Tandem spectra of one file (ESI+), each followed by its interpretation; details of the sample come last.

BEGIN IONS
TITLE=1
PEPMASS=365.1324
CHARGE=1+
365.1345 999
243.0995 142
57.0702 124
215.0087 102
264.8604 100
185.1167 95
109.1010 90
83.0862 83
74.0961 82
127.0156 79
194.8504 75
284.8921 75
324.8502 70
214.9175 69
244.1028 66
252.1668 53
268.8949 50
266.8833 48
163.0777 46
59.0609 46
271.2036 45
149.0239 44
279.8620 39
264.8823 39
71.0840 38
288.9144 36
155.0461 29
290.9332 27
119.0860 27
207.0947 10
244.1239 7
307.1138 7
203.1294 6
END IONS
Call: Ion formula probably C20H22NaO5+. RT 2.4 min.

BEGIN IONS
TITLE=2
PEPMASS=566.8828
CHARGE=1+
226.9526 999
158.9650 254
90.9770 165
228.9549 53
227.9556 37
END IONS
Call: Reads as inorganic or metal-containing ion. Confidence 0.80. RT 2.6 min.

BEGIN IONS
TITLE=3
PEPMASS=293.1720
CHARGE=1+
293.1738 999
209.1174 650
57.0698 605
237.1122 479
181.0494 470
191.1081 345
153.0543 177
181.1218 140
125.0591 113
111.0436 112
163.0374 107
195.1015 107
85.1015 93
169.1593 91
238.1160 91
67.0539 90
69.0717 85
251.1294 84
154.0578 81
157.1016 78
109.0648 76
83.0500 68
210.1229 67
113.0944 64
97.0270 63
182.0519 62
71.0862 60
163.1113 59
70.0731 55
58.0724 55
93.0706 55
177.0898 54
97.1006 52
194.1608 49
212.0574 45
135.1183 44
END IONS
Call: Ion formula probably C17H25O4+. This scan alone may not settle the call. Confidence 0.81. RT 2.7 min.
Annotated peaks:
57.0698 C4H9+
67.0539 C5H7+
71.0862 C5H11+
83.0500 C5H7O+
85.1015 C6H13+
93.0706 C7H9+
97.1006 C7H13+
109.0648 C7H9O+
111.0436 C6H7O2+
125.0591 C7H9O2+
153.0543 C8H9O3+
157.1016 C12H13+
163.1113 C11H15O+
169.1593 C11H21O+
181.0494 C9H9O4+
181.1218 C11H17O2+
195.1015 C11H15O3+ (loss of C6H10O)
209.1174 C12H17O3+ (loss of C5H8O)
237.1122 C13H17O4+ (loss of C4H8)
293.1738 C17H25O4+ (precursor)

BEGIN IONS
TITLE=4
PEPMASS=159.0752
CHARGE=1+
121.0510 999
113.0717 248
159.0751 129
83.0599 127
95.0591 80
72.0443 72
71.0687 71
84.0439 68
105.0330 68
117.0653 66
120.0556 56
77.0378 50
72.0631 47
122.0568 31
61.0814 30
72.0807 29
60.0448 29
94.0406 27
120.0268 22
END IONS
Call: Ion C6H11N2O3+, likely [M+H]+ of C6H10N2O3; structure open. Some main peaks are unassigned, so the spectrum may be mixed. RT 2.7 min.

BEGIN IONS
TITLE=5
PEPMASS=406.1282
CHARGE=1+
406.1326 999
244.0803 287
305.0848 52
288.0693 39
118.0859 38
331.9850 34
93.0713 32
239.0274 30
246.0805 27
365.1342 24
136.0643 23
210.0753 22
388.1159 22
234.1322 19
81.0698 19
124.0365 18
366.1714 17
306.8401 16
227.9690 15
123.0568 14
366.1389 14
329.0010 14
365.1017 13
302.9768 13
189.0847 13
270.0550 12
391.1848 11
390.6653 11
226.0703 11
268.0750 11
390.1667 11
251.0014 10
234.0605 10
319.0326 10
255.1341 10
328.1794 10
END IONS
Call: Ion C14H25NNaO11+, likely [M+Na]+ of C14H25NO11; structure open. Confidence 0.84. RT 3.0 min.
Annotated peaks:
81.0698 C6H9+
118.0859 C5H12NO2+
124.0365 C4H7NNaO2+
210.0753 C10H12NO4+
244.0803 C8H15NNaO6+
288.0693 C9H15NNaO8+
305.0848 C10H18NaO9+
406.1326 C14H25NNaO11+ (precursor)

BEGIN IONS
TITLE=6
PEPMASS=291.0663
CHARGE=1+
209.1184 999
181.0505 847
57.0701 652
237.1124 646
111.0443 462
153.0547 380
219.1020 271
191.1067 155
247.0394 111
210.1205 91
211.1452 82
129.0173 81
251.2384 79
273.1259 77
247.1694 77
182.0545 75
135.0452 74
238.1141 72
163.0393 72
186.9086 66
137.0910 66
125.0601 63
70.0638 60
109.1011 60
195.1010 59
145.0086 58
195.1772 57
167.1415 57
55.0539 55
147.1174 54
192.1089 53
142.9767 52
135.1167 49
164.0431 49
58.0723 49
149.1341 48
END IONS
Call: Ion formula probably C9H16NaO9+. Another ion of the same compound would help confirm this. Some main peaks are unassigned, so the spectrum may be mixed. RT 3.0 min.

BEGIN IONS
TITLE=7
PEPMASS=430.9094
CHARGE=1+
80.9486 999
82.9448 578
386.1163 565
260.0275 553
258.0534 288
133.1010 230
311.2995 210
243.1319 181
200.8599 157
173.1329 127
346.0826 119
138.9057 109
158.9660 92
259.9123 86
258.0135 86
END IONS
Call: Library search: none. Formula: undetermined. Fragments with one fitting formula: 173.1329 C13H17+, 133.1010 C10H13+. RT 2.7 min.

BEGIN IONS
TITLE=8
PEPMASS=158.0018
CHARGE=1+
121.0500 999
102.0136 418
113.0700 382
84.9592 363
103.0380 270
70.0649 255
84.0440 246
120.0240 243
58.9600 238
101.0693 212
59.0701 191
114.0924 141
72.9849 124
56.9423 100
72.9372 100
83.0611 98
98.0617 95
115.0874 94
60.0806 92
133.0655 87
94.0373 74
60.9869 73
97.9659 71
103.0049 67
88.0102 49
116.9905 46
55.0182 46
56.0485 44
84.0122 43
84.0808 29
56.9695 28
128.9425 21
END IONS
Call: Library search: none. Formula: undetermined. RT 2.9 min.

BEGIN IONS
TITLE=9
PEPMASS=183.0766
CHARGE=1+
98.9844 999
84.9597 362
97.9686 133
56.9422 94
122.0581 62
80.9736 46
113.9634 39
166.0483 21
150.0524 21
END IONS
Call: Ion C6H16O4P+, likely [M+H]+ of C6H15O4P; structure open. Class: Organic phosphoric acids and derivatives. This scan alone may not settle the call. Confidence 0.89. RT 2.8 min.
Ranked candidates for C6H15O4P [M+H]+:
0.39 Triethyl phosphate, CCOP(=O)(OCC)OCC
0.05 Diisopropylphosphate, CC(C)OP(=O)(O)OC(C)C
0.56 other
Annotated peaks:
80.9736 H2O3P+
98.9844 H4O4P+ (loss of C6H12)

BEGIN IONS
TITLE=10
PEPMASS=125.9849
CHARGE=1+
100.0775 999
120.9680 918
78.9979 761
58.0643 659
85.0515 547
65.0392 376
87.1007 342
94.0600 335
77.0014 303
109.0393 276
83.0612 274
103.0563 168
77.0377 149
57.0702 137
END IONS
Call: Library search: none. Formula: undetermined. RT 2.3 min.

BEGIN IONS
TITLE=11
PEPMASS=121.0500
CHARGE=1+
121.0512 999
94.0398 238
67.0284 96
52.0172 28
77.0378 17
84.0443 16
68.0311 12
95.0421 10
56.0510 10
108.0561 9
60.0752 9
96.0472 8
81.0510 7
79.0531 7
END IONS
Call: [M+H]+ of C5H4N4; best candidate, uncertain: Purine, c1ncc2nc[nH]c2n1. This scan alone may not settle the call. Confidence 0.66. RT 2.8 min.
Ranked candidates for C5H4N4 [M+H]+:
0.66 Purine, c1ncc2nc[nH]c2n1
0.03 2,4,7,8-tetrazabicyclo[4.2.1]nona-1(8),2,4,6(9)-tetraene, C1=NC=Nc2cc1[nH]n2
0.31 other
Annotated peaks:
67.0284 C3H3N2+ (loss of C2H2N2)
94.0398 C4H4N3+ (loss of HCN)
121.0512 C5H5N4+ (precursor)

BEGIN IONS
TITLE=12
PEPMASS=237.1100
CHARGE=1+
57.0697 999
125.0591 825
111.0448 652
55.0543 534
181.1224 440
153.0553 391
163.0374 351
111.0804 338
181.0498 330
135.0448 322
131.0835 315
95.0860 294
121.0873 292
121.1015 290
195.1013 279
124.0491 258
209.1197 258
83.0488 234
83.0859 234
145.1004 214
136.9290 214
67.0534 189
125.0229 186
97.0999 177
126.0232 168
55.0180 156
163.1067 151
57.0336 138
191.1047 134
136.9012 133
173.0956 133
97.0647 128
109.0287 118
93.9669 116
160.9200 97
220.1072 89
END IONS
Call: Ion C13H17O4+, likely [M+H]+ of C13H16O4; structure open. Confidence 0.88. RT 2.4 min.
Annotated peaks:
55.0180 C3H3O+
55.0543 C4H7+
57.0336 C3H5O+
57.0697 C4H9+
67.0534 C5H7+
83.0488 C5H7O+
83.0859 C6H11+
95.0860 C7H11+
97.0647 C6H9O+
109.0287 C6H5O2+
111.0448 C6H7O2+
111.0804 C7H11O+
121.1015 C9H13+
125.0229 C6H5O3+
125.0591 C7H9O2+
135.0448 C8H7O2+
145.1004 C11H13+ (loss of C2H4O4)
153.0553 C8H9O3+ (loss of C5H8O)
173.0956 C12H13O+ (loss of CH2O2 + H2O)
181.0498 C9H9O4+ (loss of C4H8)
181.1224 C11H17O2+ (loss of C2O2)
195.1013 C11H15O3+ (loss of C2H2O)

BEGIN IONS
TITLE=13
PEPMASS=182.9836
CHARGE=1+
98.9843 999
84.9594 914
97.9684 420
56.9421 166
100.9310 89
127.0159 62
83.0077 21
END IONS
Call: Reads as inorganic or metal-containing ion. Confidence 0.80. RT 2.5 min.

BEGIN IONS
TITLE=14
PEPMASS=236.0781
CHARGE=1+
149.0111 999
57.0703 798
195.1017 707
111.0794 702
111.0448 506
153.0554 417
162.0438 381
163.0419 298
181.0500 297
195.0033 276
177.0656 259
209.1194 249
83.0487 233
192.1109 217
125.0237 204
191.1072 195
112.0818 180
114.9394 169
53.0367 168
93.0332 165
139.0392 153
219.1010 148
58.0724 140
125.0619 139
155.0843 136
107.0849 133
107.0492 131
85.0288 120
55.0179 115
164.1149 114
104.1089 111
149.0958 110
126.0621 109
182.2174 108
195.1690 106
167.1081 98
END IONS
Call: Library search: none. Formula: undetermined. Fragments with one fitting formula: 107.0492 C7H7O+, 85.0288 C4H5O2+, 57.0703 C4H9+, 55.0179 C3H3O+. RT 2.7 min.

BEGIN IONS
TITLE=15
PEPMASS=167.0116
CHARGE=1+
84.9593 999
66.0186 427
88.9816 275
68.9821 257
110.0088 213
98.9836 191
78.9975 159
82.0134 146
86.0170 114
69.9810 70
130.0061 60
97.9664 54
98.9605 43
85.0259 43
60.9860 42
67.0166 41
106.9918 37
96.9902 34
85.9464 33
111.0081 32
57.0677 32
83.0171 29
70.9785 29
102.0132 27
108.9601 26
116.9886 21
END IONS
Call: Reads as inorganic or metal-containing ion. This scan alone may not settle the call. Confidence 0.78. RT 2.4 min.

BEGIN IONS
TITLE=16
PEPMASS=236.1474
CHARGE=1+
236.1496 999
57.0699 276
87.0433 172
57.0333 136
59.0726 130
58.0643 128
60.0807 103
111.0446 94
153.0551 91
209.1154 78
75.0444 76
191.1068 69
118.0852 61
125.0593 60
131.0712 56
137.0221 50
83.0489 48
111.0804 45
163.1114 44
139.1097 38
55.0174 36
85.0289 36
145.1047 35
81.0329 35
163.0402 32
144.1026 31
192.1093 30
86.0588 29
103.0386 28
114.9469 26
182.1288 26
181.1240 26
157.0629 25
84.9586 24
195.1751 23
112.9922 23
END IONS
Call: Ion formula probably C10H22NO5+. Confidence 0.51. RT 2.9 min.
Annotated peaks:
55.0174 C3H3O+
57.0333 C3H5O+
57.0699 C4H9+
58.0643 C3H8N+
60.0807 C3H10N+
75.0444 C3H7O2+
81.0329 C5H5O+
83.0489 C5H7O+
85.0289 C4H5O2+
87.0433 C4H7O2+
103.0386 C4H7O3+
111.0446 C6H7O2+
111.0804 C7H11O+
125.0593 C7H9O2+
131.0712 C6H11O3+
144.1026 C7H14NO2+ (loss of C3H8O3)
236.1496 C10H22NO5+ (precursor)

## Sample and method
Sample origin: Streptomyces sp.
This injection: strain: CBMAI 2043; medium: GYM; material: culture broth; extract: XAD resin adsorption
Study: Endophytic Streptomyces sp. CBMAI 2043
Keywords: Streptomyces, endophytic, Citrus
Repository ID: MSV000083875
